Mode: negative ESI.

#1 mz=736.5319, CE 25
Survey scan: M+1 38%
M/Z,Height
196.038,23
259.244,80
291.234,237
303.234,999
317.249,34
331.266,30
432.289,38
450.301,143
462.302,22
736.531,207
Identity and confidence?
Best ion formula, uncertain: C42H75NO7P-. Eluted at 640 s.
Assigned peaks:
  259.244 C19H31-
  291.234 C19H31O2-
  303.234 C20H31O2-
  450.301 C22H45NO6P-
  736.531 precursor

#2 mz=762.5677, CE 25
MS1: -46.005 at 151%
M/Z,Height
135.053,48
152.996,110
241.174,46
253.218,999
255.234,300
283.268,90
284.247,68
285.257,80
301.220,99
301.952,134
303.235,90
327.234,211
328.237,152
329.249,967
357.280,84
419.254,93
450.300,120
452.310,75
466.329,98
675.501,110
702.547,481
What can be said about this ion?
Best ion formula, uncertain: C41H81NO9P-. A better scan would help confirm this. (p = 0.89). Eluted at 641 s.
Assigned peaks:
  152.996 C3H6O5P-
  253.218 C16H29O2-
  255.234 C16H31O2-
  327.234 C22H31O2-
  329.249 C22H33O2-
  357.280 C24H37O2-
  450.300 C22H45NO6P-
  702.547 C39H77NO7P- (C2H4O2 lost)

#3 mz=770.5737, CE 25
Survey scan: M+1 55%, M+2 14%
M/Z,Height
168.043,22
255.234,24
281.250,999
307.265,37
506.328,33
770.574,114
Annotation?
Ion C43H81NO8P-, likely [M-H]- of C43H82NO8P; structure open. Likely class: Glycerophospholipids. (p = 0.97). Eluted at 644 s.
Structure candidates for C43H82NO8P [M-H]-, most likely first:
  PE-NMe2(18:1(11Z)/18:1(9Z)), CCCCCCC=CCCCCCCCCCC(=O)OCC(COP(=O)(O)OCCN(C)C)OC(=O)CCCCCCCC=CCCCCCCCC: 11%
  none of these: 89%
Assigned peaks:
  281.250 C18H33O2-
  770.574 precursor

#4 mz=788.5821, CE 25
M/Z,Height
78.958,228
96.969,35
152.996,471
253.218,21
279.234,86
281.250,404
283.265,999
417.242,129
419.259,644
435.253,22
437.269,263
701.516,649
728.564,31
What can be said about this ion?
Best ion formula, uncertain: C43H83NO9P-. (p = 0.82) The spectrum may be mixed. Eluted at 647 s.
Assigned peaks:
  152.996 C3H6O5P-
  279.234 C18H31O2-
  281.250 C18H33O2-
  283.265 C18H35O2-
  417.242 C21H38O6P-
  419.259 C21H40O6P-
  437.269 C21H42O7P-
  701.516 C39H74O8P- (C4H9NO lost)

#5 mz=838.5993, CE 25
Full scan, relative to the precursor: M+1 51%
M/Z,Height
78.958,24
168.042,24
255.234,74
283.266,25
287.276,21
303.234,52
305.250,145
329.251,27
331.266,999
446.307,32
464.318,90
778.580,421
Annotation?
Ion C47H85NO9P-, likely [M+HCOO]- of C46H84NO7P; structure open. (p = 0.82). Eluted at 648 s.
Assigned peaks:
  255.234 C16H31O2-
  303.234 C20H31O2-
  305.250 C20H33O2-
  331.266 C22H35O2-
  778.580 C45H81NO7P- (C2H4O2 lost)

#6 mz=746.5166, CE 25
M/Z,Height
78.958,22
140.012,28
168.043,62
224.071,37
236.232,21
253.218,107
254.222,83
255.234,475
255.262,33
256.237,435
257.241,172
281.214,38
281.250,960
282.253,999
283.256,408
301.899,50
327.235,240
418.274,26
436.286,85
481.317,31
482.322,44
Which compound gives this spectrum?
Best ion formula, uncertain: C43H73NO7P-. (p = 0.57) The spectrum may be mixed. Eluted at 648 s.
Assigned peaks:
  168.043 C4H11NO4P-
  253.218 C16H29O2-
  255.234 C16H31O2-
  281.250 C18H33O2-
  327.235 C22H31O2-
  436.286 C28H38NO3-

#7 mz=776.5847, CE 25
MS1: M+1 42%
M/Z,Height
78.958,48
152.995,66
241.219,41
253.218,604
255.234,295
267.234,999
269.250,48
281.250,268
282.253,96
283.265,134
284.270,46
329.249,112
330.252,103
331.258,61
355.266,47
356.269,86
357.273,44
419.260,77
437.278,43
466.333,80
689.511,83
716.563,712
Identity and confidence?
A weak lead: PC O-33:1, C41H82NO7P, [M+HCOO]-. (p = 0.64). Eluted at 649 s.
Assigned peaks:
  78.958 O3P-
  241.219 C15H29O2-
  253.218 C16H29O2-
  255.234 C16H31O2-
  267.234 C17H31O2-
  269.250 C17H33O2-
  281.250 C18H33O2-
  283.265 C18H35O2-
  329.249 C22H33O2-
  355.266 C24H35O2-
  419.260 C28H35O3-
  716.563 C40H79NO7P- (C2H4O2 lost)

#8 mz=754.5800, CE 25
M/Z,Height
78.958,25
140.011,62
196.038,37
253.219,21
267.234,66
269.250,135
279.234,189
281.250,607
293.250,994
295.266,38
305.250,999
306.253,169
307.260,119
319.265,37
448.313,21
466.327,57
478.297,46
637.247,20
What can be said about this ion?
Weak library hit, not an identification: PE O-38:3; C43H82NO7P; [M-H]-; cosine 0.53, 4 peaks. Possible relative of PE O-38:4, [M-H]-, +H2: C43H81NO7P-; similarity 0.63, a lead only. No formula scored well. The spectrum may be mixed. Eluted at 650 s.

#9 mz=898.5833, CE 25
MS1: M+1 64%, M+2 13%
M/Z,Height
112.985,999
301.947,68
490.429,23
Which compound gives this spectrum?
The ion is C46H86NNaO12P-. Another ion of the same compound would help confirm this. Eluted at 651 s.

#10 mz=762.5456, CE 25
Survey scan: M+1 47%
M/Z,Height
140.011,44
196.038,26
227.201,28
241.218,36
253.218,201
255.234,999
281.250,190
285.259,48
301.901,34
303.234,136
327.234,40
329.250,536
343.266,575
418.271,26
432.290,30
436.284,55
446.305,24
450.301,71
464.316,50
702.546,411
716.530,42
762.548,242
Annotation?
Best ion formula, uncertain: C44H77NO7P-. (p = 0.66). Eluted at 652 s.
Assigned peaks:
  253.218 C16H29O2-
  255.234 C16H31O2-
  281.250 C18H33O2-
  285.259 C21H33-
  303.234 C20H31O2-
  329.250 C22H33O2-
  343.266 C23H35O2-
  436.284 C21H43NO6P-
  450.301 C22H45NO6P-
  464.316 C23H47NO6P-
  762.548 precursor

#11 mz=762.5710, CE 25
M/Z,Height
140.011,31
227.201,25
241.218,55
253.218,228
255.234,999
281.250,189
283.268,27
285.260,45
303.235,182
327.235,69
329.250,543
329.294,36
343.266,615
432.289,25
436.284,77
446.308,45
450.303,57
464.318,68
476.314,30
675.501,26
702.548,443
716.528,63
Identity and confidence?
Ion C41H81NO9P-, likely [M+HCOO]- of C40H80NO7P; structure open. A better scan would help confirm this. (p = 0.79) The spectrum may be mixed. Eluted at 652 s.
Assigned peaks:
  241.218 C15H29O2-
  253.218 C16H29O2-
  255.234 C16H31O2-
  281.250 C18H33O2-
  285.260 C21H33-
  327.235 C22H31O2-
  329.250 C22H33O2-
  343.266 C23H35O2-
  436.284 C21H43NO6P-
  702.548 C39H77NO7P- (C2H4O2 lost)

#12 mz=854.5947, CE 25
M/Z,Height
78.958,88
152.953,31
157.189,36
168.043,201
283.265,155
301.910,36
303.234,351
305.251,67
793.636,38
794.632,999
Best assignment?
The ion is C47H85NO10P-. A better scan would help confirm this. Some main peaks are unassigned, so the spectrum may be mixed. The spectrum may be mixed. Eluted at 653 s.

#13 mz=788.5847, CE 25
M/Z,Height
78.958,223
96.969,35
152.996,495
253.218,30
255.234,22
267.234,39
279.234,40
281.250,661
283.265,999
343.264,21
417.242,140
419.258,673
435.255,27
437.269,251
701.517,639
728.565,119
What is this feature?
Best ion formula, uncertain: C43H83NO9P-. (p = 0.82) The spectrum may be mixed. Eluted at 654 s.
Assigned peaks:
  152.996 C3H6O5P-
  279.234 C18H31O2-
  281.250 C18H33O2-
  283.265 C18H35O2-
  417.242 C21H38O6P-
  419.258 C21H40O6P-
  437.269 C21H42O7P-

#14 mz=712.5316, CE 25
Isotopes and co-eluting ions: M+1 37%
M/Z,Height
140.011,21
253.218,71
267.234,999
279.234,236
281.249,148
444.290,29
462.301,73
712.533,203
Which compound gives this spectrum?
Best ion formula, uncertain: C40H75NO7P-. Eluted at 656 s.
Assigned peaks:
  253.218 C16H29O2-
  267.234 C17H31O2-
  279.234 C18H31O2-
  281.249 C18H33O2-
  462.301 C23H45NO6P-
  712.533 precursor

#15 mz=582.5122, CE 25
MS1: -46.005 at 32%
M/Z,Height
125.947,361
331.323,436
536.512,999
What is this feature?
The ion is C35H68NO5-. Eluted at 657 s.

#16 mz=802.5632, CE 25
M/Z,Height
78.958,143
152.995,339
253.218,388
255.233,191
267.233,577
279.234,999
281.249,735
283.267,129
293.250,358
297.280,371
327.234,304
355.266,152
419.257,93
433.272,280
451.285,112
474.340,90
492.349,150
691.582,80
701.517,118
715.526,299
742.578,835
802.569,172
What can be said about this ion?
Ion C43H81NO10P-, likely [M-H]- of C43H82NO10P; structure open. (p = 0.87) The spectrum may be mixed. Eluted at 658 s.
Assigned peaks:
  152.995 C3H6O5P-
  253.218 C16H29O2-
  255.233 C16H31O2-
  267.233 C17H31O2-
  279.234 C18H31O2-
  281.249 C18H33O2-
  293.250 C19H33O2-
  297.280 C19H37O2-
  327.234 C22H31O2-
  355.266 C24H35O2-
  451.285 C22H44O7P-
  492.349 C25H51NO6P-
  802.569 precursor

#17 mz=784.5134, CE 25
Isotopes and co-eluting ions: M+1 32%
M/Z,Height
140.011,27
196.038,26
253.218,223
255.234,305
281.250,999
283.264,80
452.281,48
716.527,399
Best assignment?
Likely the lipid PE 34:1 (C39H76NO8P, [M-H+HCOONa]-). Another ion of the same compound would help confirm this. (p = 0.88). Eluted at 658 s.
Assigned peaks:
  253.218 C16H29O2-
  255.234 C16H31O2-
  281.250 C18H33O2-
  283.264 C18H35O2-
  716.527 C39H75NO8P- (CHNaO2 lost)

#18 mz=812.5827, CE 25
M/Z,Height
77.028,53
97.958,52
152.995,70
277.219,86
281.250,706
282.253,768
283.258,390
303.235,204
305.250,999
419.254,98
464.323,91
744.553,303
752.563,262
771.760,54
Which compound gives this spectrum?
Ion C45H83NO9P-, likely [M+HCOO]- of C44H82NO7P; structure open. Likely class: Glycerophospholipids. A better scan would help confirm this. (p = 0.84). Eluted at 659 s.
Assigned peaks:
  152.995 C3H6O5P-
  277.219 C18H29O2-
  281.250 C18H33O2-
  303.235 C20H31O2-
  305.250 C20H33O2-
  752.563 C43H79NO7P- (C2H4O2 lost)

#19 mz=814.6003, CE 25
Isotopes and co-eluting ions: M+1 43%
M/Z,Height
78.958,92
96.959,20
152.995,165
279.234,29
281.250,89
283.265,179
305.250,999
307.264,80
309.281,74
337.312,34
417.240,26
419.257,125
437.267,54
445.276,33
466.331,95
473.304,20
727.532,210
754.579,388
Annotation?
A weak lead: PC O-36:3, C44H84NO7P, [M+HCOO]-. (p = 0.55). Eluted at 659 s.
Assigned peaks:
  152.995 C3H6O5P-
  281.250 C18H33O2-
  283.265 C18H35O2-
  305.250 C20H33O2-
  309.281 C20H37O2-
  419.257 C21H40O6P-
  437.267 C21H42O7P-
  466.331 C23H49NO6P-
  727.532 C41H76O8P- (C4H9NO lost)
  754.579 C43H81NO7P- (C2H4O2 lost)

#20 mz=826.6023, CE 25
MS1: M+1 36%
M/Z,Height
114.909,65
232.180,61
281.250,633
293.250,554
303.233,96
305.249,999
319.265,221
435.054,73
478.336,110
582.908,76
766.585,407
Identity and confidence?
Best ion formula, uncertain: C46H85NO9P-. A better scan would help confirm this. (p = 0.73). Eluted at 662 s.
Assigned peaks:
  281.250 C18H33O2-
  293.250 C19H33O2-
  303.233 C20H31O2-
  305.249 C20H33O2-
  319.265 C21H35O2-

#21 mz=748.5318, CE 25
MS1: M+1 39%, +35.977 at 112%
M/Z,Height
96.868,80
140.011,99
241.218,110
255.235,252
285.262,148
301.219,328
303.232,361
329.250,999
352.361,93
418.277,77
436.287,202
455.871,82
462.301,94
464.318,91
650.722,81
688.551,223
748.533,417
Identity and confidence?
A weak lead: PE O-38:6, C43H76NO7P, [M-H]-. The call may need more than this one scan. (p = 0.65). Eluted at 662 s.
Assigned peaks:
  140.011 C2H7NO4P-
  241.218 C15H29O2-
  301.219 C20H29O2-
  329.250 C22H33O2-
  462.301 C23H45NO6P-
  748.533 precursor

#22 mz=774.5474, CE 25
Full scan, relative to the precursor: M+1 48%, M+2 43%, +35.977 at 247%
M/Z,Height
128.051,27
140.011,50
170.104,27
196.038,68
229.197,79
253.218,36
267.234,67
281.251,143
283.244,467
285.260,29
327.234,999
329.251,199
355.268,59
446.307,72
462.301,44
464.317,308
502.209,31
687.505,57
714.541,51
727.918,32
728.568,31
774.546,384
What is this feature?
A weak lead: PE O-40:7, C45H78NO7P, [M-H]-. (p = 0.56). Eluted at 663 s.
Assigned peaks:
  140.011 C2H7NO4P-
  196.038 C5H11NO5P-
  229.197 C17H25-
  267.234 C17H31O2-
  283.244 C21H31-
  327.234 C22H31O2-
  446.307 C23H45NO5P-
  462.301 C23H45NO6P-
  774.546 precursor

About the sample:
Organism or sample type: Homo sapiens
MS platform: ABI Sciex 6600 TripleTOF
This injection: genotype: wild type; strain: PLC/PRF/5 (PLC) hepatocellular carcinoma cell line; material: Cultured cells; chromatography: HILIC; ACQUITY UPLC BEH Amide (100 x 2.1mm,1.7um)
Study: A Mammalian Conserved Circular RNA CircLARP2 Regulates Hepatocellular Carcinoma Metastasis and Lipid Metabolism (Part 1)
